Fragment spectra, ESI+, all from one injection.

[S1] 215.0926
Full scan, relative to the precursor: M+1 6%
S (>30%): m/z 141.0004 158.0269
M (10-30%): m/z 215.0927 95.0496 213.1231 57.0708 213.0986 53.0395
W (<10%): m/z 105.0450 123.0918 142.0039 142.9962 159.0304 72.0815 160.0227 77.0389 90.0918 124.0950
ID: Precursor loses C6H10O5 to 53.0395. Small ions: 123.0918 C7H11N2+, 105.0450 C6H5N2+, 95.0496 C6H7O+, 57.0708 C4H9+, 53.0395 C4H5+. No confident formula. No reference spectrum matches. Eluted at 13.8 min. Collision energy 30.

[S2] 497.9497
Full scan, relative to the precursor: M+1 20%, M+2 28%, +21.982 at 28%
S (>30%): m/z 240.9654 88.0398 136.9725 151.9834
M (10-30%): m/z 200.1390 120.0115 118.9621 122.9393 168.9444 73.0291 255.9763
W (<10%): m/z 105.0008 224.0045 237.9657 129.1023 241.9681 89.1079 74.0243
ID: Small ions: 89.1079 C4H13N2+, 88.0398 C3H6NO2+, 74.0243 C2H4NO2+, 73.0291 C3H5O2+. Formula candidates: C10H14NO16P2S+ (score 0.08, explains 80%). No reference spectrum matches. Eluted at 13.8 min. Collision energy 30.

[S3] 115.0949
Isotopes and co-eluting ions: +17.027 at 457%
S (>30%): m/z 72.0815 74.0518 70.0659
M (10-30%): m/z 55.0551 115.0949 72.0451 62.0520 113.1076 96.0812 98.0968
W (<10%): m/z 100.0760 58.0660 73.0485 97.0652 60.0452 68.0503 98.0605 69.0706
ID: C6H12NO+; most likely C6H11NO as [M+H]+. No structure assigned. What was isolated is the M+1 isotope of that ion. Estimated probability 0.75. Eluted at 13.8 min. Collision energy 30.

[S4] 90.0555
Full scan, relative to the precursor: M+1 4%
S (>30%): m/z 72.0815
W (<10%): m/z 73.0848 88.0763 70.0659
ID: The ion is C3H8NO2+. Much of the strong signal is not assigned to this ion. Eluted at 13.8 min. Collision energy 30.

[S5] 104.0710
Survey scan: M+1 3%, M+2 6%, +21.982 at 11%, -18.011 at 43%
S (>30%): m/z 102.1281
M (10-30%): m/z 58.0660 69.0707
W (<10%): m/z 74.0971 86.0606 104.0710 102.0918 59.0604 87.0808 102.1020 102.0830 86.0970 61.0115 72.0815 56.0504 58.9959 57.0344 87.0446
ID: Ion formula probably C4H10NO2+. Much of the strong signal is not assigned to this ion. Eluted at 13.8 min. Collision energy 30.

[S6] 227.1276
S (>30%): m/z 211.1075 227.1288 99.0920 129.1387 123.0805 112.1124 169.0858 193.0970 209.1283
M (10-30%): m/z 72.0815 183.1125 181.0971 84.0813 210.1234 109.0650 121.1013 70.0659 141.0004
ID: Small ions: 121.1013 C9H13+, 109.0650 C7H9O+, 99.0920 C5H11N2+, 84.0813 C5H10N+, 72.0815 C4H10N+, 70.0659 C4H8N+. No confident formula. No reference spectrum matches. The spectrum may be mixed. Eluted at 13.9 min. Collision energy 30.

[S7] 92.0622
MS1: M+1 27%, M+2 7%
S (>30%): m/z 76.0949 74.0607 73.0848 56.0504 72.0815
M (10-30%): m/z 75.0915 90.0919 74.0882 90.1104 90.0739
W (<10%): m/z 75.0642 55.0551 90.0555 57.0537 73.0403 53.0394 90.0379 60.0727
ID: Ion formula probably C3H8NO2+. What was isolated is the M+2 isotope of that ion. Eluted at 13.9 min. Collision energy 30.

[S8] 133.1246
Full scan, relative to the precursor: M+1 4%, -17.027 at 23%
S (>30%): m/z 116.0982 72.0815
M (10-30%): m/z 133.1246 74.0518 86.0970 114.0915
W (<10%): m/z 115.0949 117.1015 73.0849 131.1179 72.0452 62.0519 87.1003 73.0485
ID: The ion is C6H15N2O+. What was isolated is the M+2 isotope of that ion. Eluted at 13.9 min. Collision energy 30.

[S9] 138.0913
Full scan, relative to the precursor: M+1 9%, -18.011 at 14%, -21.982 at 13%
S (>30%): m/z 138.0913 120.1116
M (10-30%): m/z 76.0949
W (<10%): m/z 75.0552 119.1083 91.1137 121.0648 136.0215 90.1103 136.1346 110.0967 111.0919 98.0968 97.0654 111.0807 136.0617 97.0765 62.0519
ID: The ion is C8H12NO+. A better scan would help confirm this. Eluted at 13.9 min. Collision energy 30.

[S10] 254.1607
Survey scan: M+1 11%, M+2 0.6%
S (>30%): m/z 254.1607 [precursor] 194.1286 [C10H16N3O+ (CH4N2O lost)] 195.1126 [C10H15N2O2+ (CH5N3 lost)]
W (<10%): m/z 237.1342 [C11H17N4O2+ (NH3 lost)] 196.1160 220.1079 212.1392 [C10H18N3O2+ (CH2N2 lost)] 167.1177 [C9H15N2O+ (C2H5N3O lost)] 166.1337 70.0656 209.1393 238.1378 60.0564 125.0709
ID: [M+H]+ of C11H19N5O2; a weak lead is Verpacamide A, NC(N)=NCCCC1NC(=O)C2CCCN2C1=O or something close to it. Class: Carboxylic acids and derivatives. Estimated probability 0.59. Eluted at 13.9 min. Collision energy 30.
Ranked candidates for C11H19N5O2 [M+H]+: Verpacamide A, NC(N)=NCCCC1NC(=O)C2CCCN2C1=O: 0.59; none of these: 0.41

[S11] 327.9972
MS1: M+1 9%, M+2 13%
S (>30%): m/z 221.9888 [C6H8NO4S2+ (C3H6O2S lost)] 175.9834 [C5H6NO2S2+ (C4H8O4S lost)]
W (<10%): m/z 189.0091 177.9990 [C5H8NO2S2+ (C4H6O4S lost)] 144.0114 [C5H6NO2S+ (C4H8O4S2 lost)] 131.9937 160.0063 [C5H6NO3S+ (C4H8O3S2 lost)] 222.9926 203.9782 [C6H6NO3S2+ (C3H8O3S lost)] 129.9779 145.0192 212.0948 188.0012 [C6H6NO4S+ (C3H8O2S2 lost)] 176.9873 117.9960 190.0173 281.9924 223.9847
ID: Ion formula probably C9H14NO6S3+. Estimated probability 0.61. Eluted at 13.9 min. Collision energy 30.

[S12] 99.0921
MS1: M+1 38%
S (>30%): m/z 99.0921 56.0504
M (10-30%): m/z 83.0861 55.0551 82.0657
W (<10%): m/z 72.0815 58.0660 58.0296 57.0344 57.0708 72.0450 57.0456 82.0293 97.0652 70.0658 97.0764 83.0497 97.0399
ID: Precursor loses NH3 to 82.0657, HCN to 72.0815. Small ions: 82.0657 C5H8N+, 72.0815 C4H10N+, 58.0660 C3H8N+, 56.0504 C3H6N+, 55.0551 C4H7+. No confident formula. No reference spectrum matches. Eluted at 13.9 min. Collision energy 30.

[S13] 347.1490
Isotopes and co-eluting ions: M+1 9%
S (>30%): m/z 347.1492 [precursor] 209.1031 [C9H13N4O2+ (C3H10N2O2S lost)] 226.1295 [C9H16N5O2+ (C3H7NO2S lost)]
M (10-30%): m/z 167.0814 [C8H11N2O2+ (C4H12N4O2S lost)] 74.0793 117.1039 330.1226 [C12H20N5O4S+ (NH3 lost)] 260.1173 [C9H18N5O2S+ (C3H5NO2 lost)] 72.0816 [C4H10N+]
W (<10%): m/z 258.1018 [C9H16N5O2S+ (C3H7NO2 lost)] 129.1022 [C6H13N2O+] 288.1009 [C11H18N3O4S+ (CH5N3 lost)] 302.1280 [C11H20N5O3S+ (CH3NO lost)] 70.0658 [C4H8N+] 181.1390 268.0750 [C11H14N3O3S+ (CH9N3O lost)] 201.0688 [C8H13N2O2S+ (C4H10N4O2 lost)] 199.0537 [C8H11N2O2S+ (C4H12N4O2 lost)]
ID: C12H23N6O4S+; most likely C12H22N6O4S as [M+H]+. No structure assigned. Estimated probability 0.78. Eluted at 13.9 min. Collision energy 30.

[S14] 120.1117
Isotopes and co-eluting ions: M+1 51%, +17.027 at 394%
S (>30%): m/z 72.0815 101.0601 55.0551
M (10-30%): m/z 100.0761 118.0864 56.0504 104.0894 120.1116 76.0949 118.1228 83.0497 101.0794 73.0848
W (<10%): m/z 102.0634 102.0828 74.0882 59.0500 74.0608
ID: No confident formula. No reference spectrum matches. Eluted at 13.9 min. Collision energy 30.

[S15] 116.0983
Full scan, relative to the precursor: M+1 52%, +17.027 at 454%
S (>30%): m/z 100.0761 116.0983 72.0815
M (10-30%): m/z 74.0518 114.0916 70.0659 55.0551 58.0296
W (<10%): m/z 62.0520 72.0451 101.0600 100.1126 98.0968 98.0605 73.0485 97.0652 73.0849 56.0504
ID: Ion formula probably C6H12NO+. What was isolated is the M+2 isotope of that ion. Estimated probability 0.65. Eluted at 13.9 min. Collision energy 30.

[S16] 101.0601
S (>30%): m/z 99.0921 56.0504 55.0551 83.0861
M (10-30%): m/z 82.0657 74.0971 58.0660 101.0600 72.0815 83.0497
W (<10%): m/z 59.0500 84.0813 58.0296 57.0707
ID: C5H9O2+; most likely C5H8O2 as [M+H]+. No structure assigned. The spectrum may be mixed. Eluted at 14.0 min. Collision energy 30.

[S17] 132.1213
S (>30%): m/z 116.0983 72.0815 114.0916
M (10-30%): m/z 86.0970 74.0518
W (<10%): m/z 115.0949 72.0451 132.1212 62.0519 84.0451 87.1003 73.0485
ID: Ion formula probably C6H15N2O+. What was isolated is the M+1 isotope of that ion. The spectrum may be mixed. Eluted at 14.0 min. Collision energy 30.

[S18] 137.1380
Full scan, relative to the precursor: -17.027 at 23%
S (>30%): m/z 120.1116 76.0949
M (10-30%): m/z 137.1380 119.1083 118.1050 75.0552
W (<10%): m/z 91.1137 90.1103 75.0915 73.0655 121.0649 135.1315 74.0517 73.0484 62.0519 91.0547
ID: Precursor loses NH3 to 120.1116. No confident formula. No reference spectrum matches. Eluted at 14.0 min. Collision energy 30.

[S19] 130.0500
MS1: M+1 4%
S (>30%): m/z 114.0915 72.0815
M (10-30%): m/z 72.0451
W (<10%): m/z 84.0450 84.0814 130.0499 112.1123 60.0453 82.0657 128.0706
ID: Ion formula probably C5H8NO3+. A better scan would help confirm this. Much of the strong signal is not assigned to this ion. Eluted at 14.0 min. Collision energy 30.

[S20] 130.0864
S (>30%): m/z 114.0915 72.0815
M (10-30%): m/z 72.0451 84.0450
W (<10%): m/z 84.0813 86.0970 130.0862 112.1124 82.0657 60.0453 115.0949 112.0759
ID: C6H12NO2+; most likely C6H11NO2 as [M+H]+. No structure assigned. The spectrum may be mixed. Eluted at 14.0 min. Collision energy 30.

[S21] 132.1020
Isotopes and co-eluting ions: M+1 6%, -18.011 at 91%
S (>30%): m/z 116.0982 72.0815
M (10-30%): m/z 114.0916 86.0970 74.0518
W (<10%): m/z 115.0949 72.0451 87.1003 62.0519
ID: C6H14NO2+; most likely C6H13NO2 as [M+H]+. No structure assigned. Much of the strong signal is not assigned to this ion. Eluted at 14.0 min. Collision energy 30.

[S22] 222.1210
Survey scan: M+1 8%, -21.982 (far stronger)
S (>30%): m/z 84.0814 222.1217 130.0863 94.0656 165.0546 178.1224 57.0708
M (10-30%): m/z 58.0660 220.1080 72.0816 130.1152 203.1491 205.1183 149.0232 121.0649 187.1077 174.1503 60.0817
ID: Small ions: 94.0656 C6H8N+, 84.0814 C5H10N+, 72.0816 C4H10N+, 60.0817 C3H10N+, 58.0660 C3H8N+, 57.0708 C4H9+. No confident formula. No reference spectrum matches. Eluted at 14.0 min. Collision energy 30.

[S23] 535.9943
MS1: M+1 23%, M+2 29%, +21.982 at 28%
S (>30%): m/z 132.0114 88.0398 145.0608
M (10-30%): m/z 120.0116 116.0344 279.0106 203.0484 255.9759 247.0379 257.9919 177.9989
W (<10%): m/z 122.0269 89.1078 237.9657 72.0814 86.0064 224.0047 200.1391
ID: Small ions: 145.0608 C5H9N2O3+, 116.0344 C4H6NO3+, 89.1078 C4H13N2+, 88.0398 C3H6NO2+, 72.0814 C4H10N+. No confident formula. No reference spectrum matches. Eluted at 14.0 min. Collision energy 30.

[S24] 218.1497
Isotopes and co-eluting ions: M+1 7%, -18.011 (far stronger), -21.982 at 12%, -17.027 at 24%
S (>30%): m/z 142.9962 84.0814 [C5H10N+ (C4H10N2O3 lost)] 130.0864 [C6H12NO2+ (C3H8N2O lost)] 218.1497 [precursor] 159.1126 [C7H15N2O2+ (C2H5NO lost)] 72.0815 [C4H10N+ (C5H10N2O3 lost)] 160.0231 95.0495 [C6H7O+ (C3H13N3O2 lost)]
M (10-30%): m/z 98.0968 [C6H12N+ (C3H8N2O3 lost)] 216.0964 142.0861 [C7H12NO2+ (C2H8N2O lost)] 141.0006 129.1025 [C6H13N2O+ (C3H7NO2 lost)] 143.9998 128.0708 [C6H10NO2+ (C3H10N2O lost)] 105.0452 [C6H5N2+ (C3H15NO3 lost)] 155.1180 [C8H15N2O+ (CH5NO2 lost)] 57.0708 [C4H9+ (C5H11N3O3 lost)]
ID: The ion is C9H20N3O3+. This ion alone may not settle the call. Estimated probability 0.96. Eluted at 14.0 min. Collision energy 30.

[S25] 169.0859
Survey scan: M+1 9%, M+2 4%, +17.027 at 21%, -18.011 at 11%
S (>30%): m/z 109.0651 [C7H9O+ (C2H4O2 lost)] 123.0806 [C8H11O+ (CH2O2 lost)]
M (10-30%): m/z 167.1542 81.0705 [C6H9+ (C3H4O3 lost)] 141.1021 152.0705 111.0443 [C6H7O2+ (C3H6O lost)] 99.0920 169.0863 [precursor]
W (<10%): m/z 150.0550 110.0684 72.0815 70.0659 125.1073 153.0909 124.0063 152.1069 125.0961
ID: C9H13O3+; most likely C9H12O3 as [M+H]+. No structure assigned. Estimated probability 0.89. Eluted at 14.0 min. Collision energy 30.

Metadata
Species: Mus musculus gut microbiota
Instrument: Thermo Q Exactive Orbitrap
Method: HILIC positive mode
Material: culture medium of fecal microbiota
Time: 24 h
Dose: 4 g/L
Treatment: 13C-inulin
Sample: matrix: Media
Project: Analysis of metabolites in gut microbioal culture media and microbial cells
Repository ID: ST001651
